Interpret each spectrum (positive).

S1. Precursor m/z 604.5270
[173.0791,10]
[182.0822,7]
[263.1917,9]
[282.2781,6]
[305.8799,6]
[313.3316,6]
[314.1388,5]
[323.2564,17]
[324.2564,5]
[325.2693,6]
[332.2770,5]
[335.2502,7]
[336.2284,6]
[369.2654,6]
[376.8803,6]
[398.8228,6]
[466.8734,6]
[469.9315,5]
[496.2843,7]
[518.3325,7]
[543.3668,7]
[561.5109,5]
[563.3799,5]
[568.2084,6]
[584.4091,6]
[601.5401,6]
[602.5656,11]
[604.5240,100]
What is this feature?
Best ion formula, uncertain: C36H71NNaO4+. This ion alone may not settle the call. tR 739 s.

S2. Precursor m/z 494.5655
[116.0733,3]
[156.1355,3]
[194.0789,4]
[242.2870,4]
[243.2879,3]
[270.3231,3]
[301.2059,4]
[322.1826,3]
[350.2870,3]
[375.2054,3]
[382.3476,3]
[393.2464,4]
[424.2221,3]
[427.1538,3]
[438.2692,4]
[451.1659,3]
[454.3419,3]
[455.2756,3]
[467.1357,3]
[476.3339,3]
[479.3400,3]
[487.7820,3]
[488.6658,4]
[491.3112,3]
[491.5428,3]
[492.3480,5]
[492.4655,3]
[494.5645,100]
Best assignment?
Best ion formula, uncertain: C34H72N+. A better scan would help confirm this. tR 741 s.

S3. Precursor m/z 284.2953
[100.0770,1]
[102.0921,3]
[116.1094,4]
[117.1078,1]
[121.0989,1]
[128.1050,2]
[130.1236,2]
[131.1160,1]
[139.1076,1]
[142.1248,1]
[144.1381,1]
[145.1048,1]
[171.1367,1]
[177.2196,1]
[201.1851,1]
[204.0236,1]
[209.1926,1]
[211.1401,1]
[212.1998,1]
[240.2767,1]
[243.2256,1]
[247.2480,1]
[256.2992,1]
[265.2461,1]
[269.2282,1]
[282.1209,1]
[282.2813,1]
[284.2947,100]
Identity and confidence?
Best ion formula, uncertain: C18H38NO+. tR 758 s.

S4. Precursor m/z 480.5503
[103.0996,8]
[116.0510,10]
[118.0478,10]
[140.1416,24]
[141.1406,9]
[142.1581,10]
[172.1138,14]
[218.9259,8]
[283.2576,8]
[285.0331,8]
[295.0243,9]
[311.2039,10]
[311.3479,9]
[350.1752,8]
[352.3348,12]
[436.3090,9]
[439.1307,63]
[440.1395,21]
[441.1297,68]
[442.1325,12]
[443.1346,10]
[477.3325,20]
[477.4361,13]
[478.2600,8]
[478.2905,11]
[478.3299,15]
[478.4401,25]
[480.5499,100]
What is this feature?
Fragments with one fitting formula: 142.1581 C9H20N+, 140.1416 C9H18N+, 118.0478 C4H8NO3+. tR 766 s.

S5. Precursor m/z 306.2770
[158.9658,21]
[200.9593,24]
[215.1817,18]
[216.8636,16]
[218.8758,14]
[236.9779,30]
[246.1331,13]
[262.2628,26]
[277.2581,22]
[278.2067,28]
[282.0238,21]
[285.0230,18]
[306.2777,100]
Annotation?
Best ion formula, uncertain: C18H37NNaO+. This ion alone may not settle the call. tR 748 s.

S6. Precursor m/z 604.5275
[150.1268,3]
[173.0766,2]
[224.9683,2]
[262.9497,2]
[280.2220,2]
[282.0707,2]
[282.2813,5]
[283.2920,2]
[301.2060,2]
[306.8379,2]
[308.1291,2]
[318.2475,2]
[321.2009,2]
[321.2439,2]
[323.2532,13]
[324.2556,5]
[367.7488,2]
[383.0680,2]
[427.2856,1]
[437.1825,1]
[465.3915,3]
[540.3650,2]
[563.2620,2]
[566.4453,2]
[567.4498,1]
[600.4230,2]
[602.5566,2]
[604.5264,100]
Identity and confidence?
Composition C36H71NNaO4+; not identified further. This ion alone may not settle the call. tR 744 s.

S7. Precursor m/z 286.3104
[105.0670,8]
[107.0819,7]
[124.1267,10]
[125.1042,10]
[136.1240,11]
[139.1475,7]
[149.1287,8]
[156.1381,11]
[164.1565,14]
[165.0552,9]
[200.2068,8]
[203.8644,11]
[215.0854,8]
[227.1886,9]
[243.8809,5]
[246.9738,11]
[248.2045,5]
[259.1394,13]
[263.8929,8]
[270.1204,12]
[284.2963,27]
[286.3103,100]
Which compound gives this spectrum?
Best ion formula, uncertain: C18H40NO+. A better scan would help confirm this. tR 752 s.

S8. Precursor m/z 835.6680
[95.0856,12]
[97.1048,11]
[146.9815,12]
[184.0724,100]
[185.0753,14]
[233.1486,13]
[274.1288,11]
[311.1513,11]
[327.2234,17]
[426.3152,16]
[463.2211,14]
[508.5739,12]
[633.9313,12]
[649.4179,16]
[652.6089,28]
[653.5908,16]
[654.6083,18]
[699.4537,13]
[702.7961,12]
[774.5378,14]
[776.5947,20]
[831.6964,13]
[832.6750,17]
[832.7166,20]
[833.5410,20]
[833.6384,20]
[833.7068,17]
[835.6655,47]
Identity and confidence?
Best ion formula, uncertain: C47H93N2NaO6P+. A better scan would help confirm this. tR 751 s.

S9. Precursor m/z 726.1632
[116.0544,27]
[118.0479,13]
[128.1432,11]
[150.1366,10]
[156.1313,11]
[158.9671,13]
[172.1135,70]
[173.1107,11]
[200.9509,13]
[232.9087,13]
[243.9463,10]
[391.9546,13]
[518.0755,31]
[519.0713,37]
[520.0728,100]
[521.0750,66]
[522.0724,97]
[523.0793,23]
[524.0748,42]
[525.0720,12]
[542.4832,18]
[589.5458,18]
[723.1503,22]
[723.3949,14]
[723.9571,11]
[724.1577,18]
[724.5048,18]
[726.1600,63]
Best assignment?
Mass differences fit C8H13NO5 to 523.0793. Fragments with one fitting formula: 128.1432 C8H18N+, 118.0479 C4H8NO3+. tR 769 s.

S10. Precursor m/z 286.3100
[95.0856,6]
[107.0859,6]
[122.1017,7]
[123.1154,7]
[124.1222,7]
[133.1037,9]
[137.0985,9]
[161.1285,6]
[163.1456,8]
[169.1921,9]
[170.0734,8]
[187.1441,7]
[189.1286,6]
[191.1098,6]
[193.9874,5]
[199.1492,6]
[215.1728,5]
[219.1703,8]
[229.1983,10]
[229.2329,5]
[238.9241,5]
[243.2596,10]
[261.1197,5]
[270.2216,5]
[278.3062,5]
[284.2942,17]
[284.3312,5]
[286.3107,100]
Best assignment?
Best ion formula, uncertain: C18H40NO+. A better scan would help confirm this. tR 737 s.

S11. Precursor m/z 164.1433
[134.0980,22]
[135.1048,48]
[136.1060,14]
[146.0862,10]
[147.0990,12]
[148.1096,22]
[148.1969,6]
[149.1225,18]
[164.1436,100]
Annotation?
Composition C11H18N+; not identified further. A better scan would help confirm this. tR 748 s.

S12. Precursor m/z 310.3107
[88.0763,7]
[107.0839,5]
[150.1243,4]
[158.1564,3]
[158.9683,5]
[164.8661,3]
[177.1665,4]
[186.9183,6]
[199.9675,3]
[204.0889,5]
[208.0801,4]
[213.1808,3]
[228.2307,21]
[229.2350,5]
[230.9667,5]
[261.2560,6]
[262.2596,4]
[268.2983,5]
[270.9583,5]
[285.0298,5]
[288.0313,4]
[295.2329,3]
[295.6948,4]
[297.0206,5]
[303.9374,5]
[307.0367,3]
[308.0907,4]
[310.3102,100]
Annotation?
Best ion formula, uncertain: C20H40NO+. tR 744 s.

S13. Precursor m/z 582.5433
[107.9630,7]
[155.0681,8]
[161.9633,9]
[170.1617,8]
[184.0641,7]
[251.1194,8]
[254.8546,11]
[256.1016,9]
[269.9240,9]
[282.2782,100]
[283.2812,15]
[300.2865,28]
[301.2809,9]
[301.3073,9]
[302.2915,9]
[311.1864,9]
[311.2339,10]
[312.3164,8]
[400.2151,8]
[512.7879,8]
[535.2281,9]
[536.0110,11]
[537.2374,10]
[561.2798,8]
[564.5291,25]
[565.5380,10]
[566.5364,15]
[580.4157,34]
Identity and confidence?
Probably Cer 36:1;O3, C36H71NO4, as [M+H]+. tR 740 s.
Fragment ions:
- 155.0681 = C8H11O3+
- 282.2782 = C18H36NO+
- 300.2865 = C18H38NO2+
- 301.3073 = C19H41O2+
- 564.5291 = C36H70NO3+ (loss of H2O)

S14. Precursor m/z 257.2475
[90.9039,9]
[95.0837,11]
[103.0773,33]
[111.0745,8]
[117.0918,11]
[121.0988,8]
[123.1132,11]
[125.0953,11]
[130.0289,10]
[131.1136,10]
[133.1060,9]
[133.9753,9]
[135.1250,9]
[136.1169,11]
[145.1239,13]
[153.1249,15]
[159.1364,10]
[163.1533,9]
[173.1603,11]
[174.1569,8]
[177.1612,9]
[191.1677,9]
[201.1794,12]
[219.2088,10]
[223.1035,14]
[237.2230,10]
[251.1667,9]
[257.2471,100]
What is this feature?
Best ion formula, uncertain: C16H33O2+. tR 741 s.

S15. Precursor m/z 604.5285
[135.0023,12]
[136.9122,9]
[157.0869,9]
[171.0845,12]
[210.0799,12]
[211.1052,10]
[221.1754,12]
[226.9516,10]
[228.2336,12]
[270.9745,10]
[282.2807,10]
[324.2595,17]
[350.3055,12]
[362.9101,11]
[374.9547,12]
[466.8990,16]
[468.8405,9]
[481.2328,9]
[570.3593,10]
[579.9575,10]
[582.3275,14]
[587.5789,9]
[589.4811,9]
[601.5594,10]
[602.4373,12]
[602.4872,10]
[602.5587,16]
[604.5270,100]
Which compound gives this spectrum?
Composition C36H71NNaO4+; not identified further. This ion alone may not settle the call. tR 736 s.

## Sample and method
Species: Veillonella sp. 6127
Instrument: maXis
Run details: material: biofilm extract
Dataset: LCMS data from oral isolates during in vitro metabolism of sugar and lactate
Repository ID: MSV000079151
